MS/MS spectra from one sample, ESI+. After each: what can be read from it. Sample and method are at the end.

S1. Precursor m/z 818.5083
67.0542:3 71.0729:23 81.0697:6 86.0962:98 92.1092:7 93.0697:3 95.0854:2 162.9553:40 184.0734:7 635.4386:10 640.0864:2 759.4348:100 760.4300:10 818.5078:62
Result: Losses from the precursor: C3H9N to 759.4348. Small ions: 86.0962 C5H12N+, 81.0697 C6H9+. CE 27.5.

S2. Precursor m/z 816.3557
69.0699:3 70.0651:6[C4H8N+] 84.0807:3 85.0394:4 86.0963:34[C5H12N+] 91.0541:13[C7H7+] 119.0490:10[C8H7O+] 132.0809:4[C9H10N+] 136.0755:100[C8H10NO+] 146.0600:9[C9H8NO+] 159.0914:5[C10H11N2+] 188.0703:15[C11H10NO2+] 205.0970:5[C11H13N2O2+] 216.1134:3 249.1593:12[C14H21N2O2+] 251.1022:9[C12H15N2O4+] 262.1187:7[C13H16N3O3+] 277.1556:4 392.1807:9[C19H26N3O6+] 425.1808:3 527.2502:4 612.2679:3
Result: Best ion formula, uncertain: C41H50N7O11+. CE 27.5.

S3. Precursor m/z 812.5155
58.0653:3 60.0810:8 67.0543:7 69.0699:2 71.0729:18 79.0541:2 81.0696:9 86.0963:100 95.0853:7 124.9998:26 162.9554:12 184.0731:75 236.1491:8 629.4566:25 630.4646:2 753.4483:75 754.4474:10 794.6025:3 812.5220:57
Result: Small ions: 95.0853 C7H11+, 86.0963 C5H12N+, 81.0696 C6H9+, 67.0543 C5H7+, 60.0810 C3H10N+. CE 27.5.

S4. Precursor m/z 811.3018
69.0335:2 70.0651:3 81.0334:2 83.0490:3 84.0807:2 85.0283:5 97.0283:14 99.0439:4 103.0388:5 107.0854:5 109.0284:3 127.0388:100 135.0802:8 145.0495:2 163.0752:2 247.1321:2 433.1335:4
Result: Small ions: 135.0802 C9H11O+, 127.0388 C6H7O3+, 97.0283 C5H5O2+. CE 27.5.

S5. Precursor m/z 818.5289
67.0543:29[C5H7+] 69.0700:8[C5H9+] 71.0729:22 79.0541:22[C6H7+] 81.0698:24[C6H9+] 86.0963:100[C5H12N+] 91.0541:16[C7H7+] 93.0697:20[C7H9+] 95.0489:4[C6H7O+] 95.0853:20[C7H11+] 105.0698:12[C8H9+] 107.0853:7[C8H11+] 119.0853:9[C9H11+] 124.9996:6 133.1007:6[C10H13+] 146.9815:50[C2H5NaO4P+] 184.0728:10 635.4633:81 636.4662:7 759.4548:91[C41H69NaO9P+] 760.4656:9 818.5283:65[C44H78NNaO9P+ (precursor)]
Result: Tentatively the lipid PC 36:5;O (C44H78NO9P, [M+Na]+). CE 27.5.

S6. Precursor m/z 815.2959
69.0334:3 70.0651:5 81.0333:3 83.0490:6[C5H7O+] 84.0443:3 84.0807:4 85.0283:5[C4H5O2+] 91.0540:4 97.0282:19[C5H5O2+] 97.0646:5[C6H9O+] 99.0439:5[C5H7O2+] 103.0388:4[C4H7O3+] 105.0697:4[C8H9+] 109.0283:3 121.0646:4 125.0595:6[C7H9O2+] 127.0387:100[C6H7O3+] 143.0701:3 145.1010:6[C11H13+] 173.0957:5[C12H13O+] 187.1115:3 433.1333:4
Result: Best ion formula, uncertain: C37H51O20+. CE 27.5.

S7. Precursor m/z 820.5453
60.0808:3 67.0543:30[C5H7+] 69.0698:5[C5H9+] 71.0729:23 79.0540:12[C6H7+] 81.0698:22[C6H9+] 86.0963:100[C5H12N+] 91.0540:7[C7H7+] 93.0698:8[C7H9+] 95.0853:17[C7H11+] 105.0697:4[C8H9+] 109.1012:4[C8H13+] 121.1011:4 124.9995:17 146.9816:39[C2H5NaO4P+] 184.0730:39 185.0762:7 637.4791:87 638.4820:9 761.4706:95[C41H71NaO9P+] 762.4788:8 820.5439:58[C44H80NNaO9P+ (precursor)]
Result: Ion C44H80NNaO9P+, likely [M+Na]+ of C44H80NO9P; structure open. CE 27.5.

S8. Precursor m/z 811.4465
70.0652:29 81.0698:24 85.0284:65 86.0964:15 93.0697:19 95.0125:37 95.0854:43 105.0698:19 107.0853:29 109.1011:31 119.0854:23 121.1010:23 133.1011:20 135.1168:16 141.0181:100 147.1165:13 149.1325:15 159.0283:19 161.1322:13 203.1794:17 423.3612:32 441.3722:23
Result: Small ions: 161.1322 C12H17+, 149.1325 C11H17+, 147.1165 C11H15+, 141.0181 C6H5O4+, 135.1168 C10H15+, 133.1011 C10H13+, 121.1010 C9H13+, 119.0854 C9H11+, 109.1011 C8H13+, 107.0853 C8H11+, 105.0698 C8H9+, 95.0854 C7H11+, 95.0125 C5H3O2+, 93.0697 C7H9+, 86.0964 C5H12N+, 85.0284 C4H5O2+, 81.0698 C6H9+, 70.0652 C4H8N+. Commonly read as 86.0964 (leucine or isoleucine immonium), 70.0652 (proline immonium), though other structures fit. CE 27.5.

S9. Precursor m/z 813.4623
61.0286:31[C2H5O2+] 81.0698:39[C6H9+] 85.0283:64[C4H5O2+] 91.0388:28[C3H7O3+] 93.0698:33[C7H9+] 95.0126:51[C5H3O2+] 95.0854:75[C7H11+] 105.0698:29[C8H9+] 107.0854:49[C8H11+] 109.1011:51[C8H13+] 119.0854:39[C9H11+] 121.1010:40[C9H13+] 133.1010:39[C10H13+] 135.1167:33[C10H15+] 141.0181:100[C6H5O4+] 147.1168:30[C11H15+] 149.1324:27[C11H17+] 159.1167:27[C12H15+] 161.1322:25[C12H17+] 421.3459:26[C30H45O+] 439.3564:57[C30H47O2+] 457.3668:60[C30H49O3+]
Result: [M+H]+ of C42H68O15; a weak lead is Kudzusaponin SA1, CC1(C)CC2C3=CCC4C5(C)CCC(OC6OC(C(=O)O)C(O)C(O)C6OC6OC(CO)C(O)C(O)C6O)C(C)(CO)C5CCC4(C)C3(C)CCC2(C)C(O)C1O or something close to it. CE 27.5.
Chance of each structure for C42H68O15 [M+H]+: Kudzusaponin SA1, CC1(C)CC2C3=CCC4C5(C)CCC(OC6OC(C(=O)O)C(O)C(O)C6OC6OC(CO)C(O)C(O)C6O)C(C)(CO)C5CCC4(C)C3(C)CCC2(C)C(O)C1O, p=9% | CC1(CO)CCC2(CO)C(O)CC3(C)C(=CCC4C5(C)CCC(OC6OC(C(=O)O)C(O)C(OC7OC(CO)C(O)C(O)C7O)C6O)C(C)(C)C5CCC43C)C2C1, p=5% | none of these, p=86%

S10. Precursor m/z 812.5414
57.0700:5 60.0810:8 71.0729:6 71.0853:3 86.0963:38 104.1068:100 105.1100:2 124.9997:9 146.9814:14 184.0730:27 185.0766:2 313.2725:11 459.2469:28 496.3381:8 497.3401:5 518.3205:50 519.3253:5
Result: Small ions: 104.1068 C5H14NO+, 86.0963 C5H12N+, 60.0810 C3H10N+, 57.0700 C4H9+. Commonly read as 104.1068 (choline), though other structures fit. CE 27.5.

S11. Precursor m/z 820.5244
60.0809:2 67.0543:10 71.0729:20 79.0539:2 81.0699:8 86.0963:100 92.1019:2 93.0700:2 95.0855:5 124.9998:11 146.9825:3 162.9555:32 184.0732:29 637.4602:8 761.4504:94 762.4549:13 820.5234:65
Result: Losses from the precursor: C3H9N to 761.4504. Small ions: 86.0963 C5H12N+, 81.0699 C6H9+, 67.0543 C5H7+. CE 27.5.

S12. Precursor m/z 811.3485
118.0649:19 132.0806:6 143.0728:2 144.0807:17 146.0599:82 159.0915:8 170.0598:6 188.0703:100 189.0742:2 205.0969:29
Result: Small ions: 159.0915 C10H11N2+, 144.0807 C10H10N+, 132.0806 C9H10N+, 118.0649 C8H8N+. CE 27.5.

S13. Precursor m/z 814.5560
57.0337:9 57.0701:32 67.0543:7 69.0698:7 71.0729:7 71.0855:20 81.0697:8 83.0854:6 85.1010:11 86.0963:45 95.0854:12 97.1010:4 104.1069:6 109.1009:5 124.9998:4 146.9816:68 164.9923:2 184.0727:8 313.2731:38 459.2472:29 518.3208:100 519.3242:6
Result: Small ions: 109.1009 C8H13+, 104.1069 C5H14NO+, 95.0854 C7H11+, 86.0963 C5H12N+, 85.1010 C6H13+, 83.0854 C6H11+, 81.0697 C6H9+, 71.0855 C5H11+, 69.0698 C5H9+, 67.0543 C5H7+, 57.0701 C4H9+, 57.0337 C3H5O+. CE 27.5.

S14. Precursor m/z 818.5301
67.0543:19[C5H7+] 69.0699:5[C5H9+] 71.0730:18 79.0541:12[C6H7+] 81.0698:16[C6H9+] 86.0963:76[C5H12N+] 91.0543:8[C7H7+] 93.0696:9[C7H9+] 95.0491:3 95.0853:13[C7H11+] 105.0700:5[C8H9+] 107.0856:4 121.1012:3 124.9998:9 146.9817:31[C2H5NaO4P+] 184.0732:19 635.4636:88 636.4675:11 759.4556:100[C41H69NaO9P+] 760.4601:10 818.5286:43[C44H78NNaO9P+ (precursor)]
Result: Tentatively the lipid PC 36:5;O (C44H78NO9P, [M+Na]+). CE 27.5.

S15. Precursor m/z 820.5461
67.0543:33[C5H7+] 69.0700:6[C5H9+] 71.0730:18 79.0541:12[C6H7+] 81.0698:25[C6H9+] 86.0963:75[C5H12N+] 91.0541:9[C7H7+] 93.0698:13[C7H9+] 95.0493:4 95.0853:17[C7H11+] 105.0702:5[C8H9+] 107.0855:6[C8H11+] 109.1014:5[C8H13+] 121.1015:5[C9H13+] 124.9996:6 146.9817:42[C2H5NaO4P+] 184.0732:11 637.4800:100 638.4841:10 761.4719:66[C41H71NaO9P+] 762.4755:7 820.5452:61[C44H80NNaO9P+ (precursor)]
Result: Ion C44H80NNaO9P+, likely [M+Na]+ of C44H80NO9P; structure open. CE 27.5.

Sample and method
Source given for the study: Glycine max
MS platform: Q Exactive
Project: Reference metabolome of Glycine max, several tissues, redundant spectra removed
